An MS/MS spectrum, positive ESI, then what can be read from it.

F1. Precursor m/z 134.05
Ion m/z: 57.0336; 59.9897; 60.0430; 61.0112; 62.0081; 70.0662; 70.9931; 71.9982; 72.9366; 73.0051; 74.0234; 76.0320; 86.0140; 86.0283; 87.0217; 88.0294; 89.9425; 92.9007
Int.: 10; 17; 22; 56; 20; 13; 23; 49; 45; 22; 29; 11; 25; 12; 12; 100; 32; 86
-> Reads as inorganic or metal-containing ion. A better scan would help confirm this. Estimated probability 0.78. Elutes at 89 s.

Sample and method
Source: Mus musculus
MS platform: ABI Sciex 5600 TripleTOF
Sample: material: serum; genotype: wild type; treatment: none (chow diet)
Dataset: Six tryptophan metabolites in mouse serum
